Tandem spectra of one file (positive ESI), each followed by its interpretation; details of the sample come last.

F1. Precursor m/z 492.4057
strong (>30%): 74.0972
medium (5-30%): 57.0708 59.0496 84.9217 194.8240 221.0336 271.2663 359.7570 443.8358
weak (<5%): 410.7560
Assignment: Ion formula probably C30H54NO4+. Estimated probability 0.69. Retention time: 12.3 min.
Annotated peaks: 57.0708 C4H9+; 59.0496 C3H7O+

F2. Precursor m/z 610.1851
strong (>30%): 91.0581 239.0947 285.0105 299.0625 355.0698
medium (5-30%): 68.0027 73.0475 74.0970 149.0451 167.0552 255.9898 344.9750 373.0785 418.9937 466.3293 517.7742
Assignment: Reads as siloxane background ion. Estimated probability 0.95. Retention time: 12.9 min.

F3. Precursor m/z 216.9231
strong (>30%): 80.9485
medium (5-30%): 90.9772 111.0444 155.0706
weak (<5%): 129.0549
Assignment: Reads as salt cluster ion (C2H2O4ClNa4+). Estimated probability 0.97. Retention time: 12.7 min.

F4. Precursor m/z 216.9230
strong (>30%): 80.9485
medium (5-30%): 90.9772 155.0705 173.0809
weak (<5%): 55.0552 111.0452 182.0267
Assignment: Reads as salt cluster ion (C2H2O4ClNa4+). Estimated probability 0.97. Retention time: 14.2 min.

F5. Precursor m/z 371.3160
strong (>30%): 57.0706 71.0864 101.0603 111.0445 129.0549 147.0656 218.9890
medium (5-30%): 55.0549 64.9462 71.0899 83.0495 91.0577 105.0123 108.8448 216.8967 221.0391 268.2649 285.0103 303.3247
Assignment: Likely Di(2-ethylhexyl) adipate, CCCCC(CC)COC(=O)CCCCC(=O)OCC(CC)CCCC or a close isomer (C22H42O4, [M+H]+). Likely class: Fatty Acyls. Estimated probability 0.87. Retention time: 13.0 min.
Ranked candidates for C22H42O4 [M+H]+: Di(2-ethylhexyl) adipate, CCCCC(CC)COC(=O)CCCCC(=O)OCC(CC)CCCC (0.43); other (0.57)
Annotated peaks: 55.0549 C4H7+; 57.0706 C4H9+; 71.0864 C5H11+; 83.0495 C5H7O+; 101.0603 C5H9O2+; 111.0445 C6H7O2+; 129.0549 C6H9O3+; 147.0656 C6H11O4+

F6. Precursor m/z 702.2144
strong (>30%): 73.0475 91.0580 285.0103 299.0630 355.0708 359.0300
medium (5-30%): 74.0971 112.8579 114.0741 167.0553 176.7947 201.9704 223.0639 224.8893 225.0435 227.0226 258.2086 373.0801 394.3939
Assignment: Reads as siloxane background ion. Estimated probability 0.95. Retention time: 12.5 min.

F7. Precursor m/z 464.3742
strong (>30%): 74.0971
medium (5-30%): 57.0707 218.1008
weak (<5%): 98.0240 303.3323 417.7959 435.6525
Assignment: Ion formula probably C28H50NO4+. Estimated probability 0.88. Retention time: 13.6 min.
Annotated peaks: 57.0707 C4H9+; 74.0971 C4H12N+

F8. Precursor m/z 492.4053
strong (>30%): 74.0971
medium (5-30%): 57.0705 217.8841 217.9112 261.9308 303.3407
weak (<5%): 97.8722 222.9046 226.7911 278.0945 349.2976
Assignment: Ion formula probably C30H54NO4+. This scan alone may not settle the call. Estimated probability 0.71. Retention time: 13.9 min.
Annotated peaks: 57.0705 C4H9+

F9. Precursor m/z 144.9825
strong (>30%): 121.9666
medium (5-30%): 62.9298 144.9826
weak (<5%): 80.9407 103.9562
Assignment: Reads as inorganic or metal-containing ion. Estimated probability 0.80. Retention time: 14.3 min.

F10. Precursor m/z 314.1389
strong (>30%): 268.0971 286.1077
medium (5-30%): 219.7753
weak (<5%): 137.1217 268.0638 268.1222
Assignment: Likely Coumarin 314, CCOC(=O)c1cc2cc3c4c(c2oc1=O)CCCN4CCC3 (C18H19NO4, [M+H]+). Estimated probability 0.83. Retention time: 13.3 min.
Ranked candidates for C18H19NO4 [M+H]+: Coumarin 314, CCOC(=O)c1cc2cc3c4c(c2oc1=O)CCCN4CCC3 (0.83); other (0.17)
Annotated peaks: 268.0971 C16H14NO3+; 286.1077 C16H16NO4+

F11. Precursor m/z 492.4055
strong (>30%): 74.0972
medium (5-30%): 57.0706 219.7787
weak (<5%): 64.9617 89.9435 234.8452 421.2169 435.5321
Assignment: Ion formula probably C30H54NO4+. Estimated probability 0.71. Retention time: 14.3 min.
Annotated peaks: 57.0706 C4H9+

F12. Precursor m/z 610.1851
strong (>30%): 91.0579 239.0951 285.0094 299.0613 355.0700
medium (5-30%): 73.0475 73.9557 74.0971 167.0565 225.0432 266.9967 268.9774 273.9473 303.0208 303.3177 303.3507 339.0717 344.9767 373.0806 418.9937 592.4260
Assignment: Reads as siloxane background ion. Estimated probability 0.95. Retention time: 12.6 min.

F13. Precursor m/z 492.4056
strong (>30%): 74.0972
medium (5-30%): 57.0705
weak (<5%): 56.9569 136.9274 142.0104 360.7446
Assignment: Formula candidates: C30H54NO4+ (score 0.73, explains 63%). If right, neutral C30H53NO4, [M+H]+. Under C30H54NO4+: peaks explained: 74.0972 C4H12N+, 57.0705 C4H9+. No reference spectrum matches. Retention time: 11.7 min.

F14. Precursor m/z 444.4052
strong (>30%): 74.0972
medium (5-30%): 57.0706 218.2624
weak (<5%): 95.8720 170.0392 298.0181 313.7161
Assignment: Ion formula probably C26H54NO4+. Estimated probability 0.76. Retention time: 12.8 min.
Ranked candidates for C26H53NO4 [M+H]+: (1-hydroxy-3-octadecoxypropan-2-yl) N-butylcarbamate, CCCCCCCCCCCCCCCCCCOCC(CO)OC(=O)NCCCC (0.07); other (0.93)
Annotated peaks: 57.0706 C4H9+; 74.0972 C4H12N+

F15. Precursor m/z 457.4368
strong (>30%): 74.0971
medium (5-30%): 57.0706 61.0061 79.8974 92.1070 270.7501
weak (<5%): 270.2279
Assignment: Formula candidates: C27H57N2O3+ (score 0.54, explains 54%). If right, neutral C27H56N2O3, [M+H]+. Under C27H57N2O3+: fragment formulas: 74.0971 C4H12N+, 57.0706 C4H9+. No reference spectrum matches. Retention time: 11.8 min.

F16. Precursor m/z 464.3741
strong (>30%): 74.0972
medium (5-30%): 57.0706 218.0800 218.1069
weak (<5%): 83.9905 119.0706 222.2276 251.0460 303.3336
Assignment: Ion formula probably C28H50NO4+. Estimated probability 0.89. Retention time: 12.4 min.
Annotated peaks: 57.0706 C4H9+; 74.0972 C4H12N+

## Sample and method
Instrument: Q Exactive HF
Preparation in this study: Cell pellets from exponentially growing cultures extracted with 20% or 80% MeOH; CutA protein flow-injected with extract; Q Exactive HF.
Run details: run type: pooled QC
Project: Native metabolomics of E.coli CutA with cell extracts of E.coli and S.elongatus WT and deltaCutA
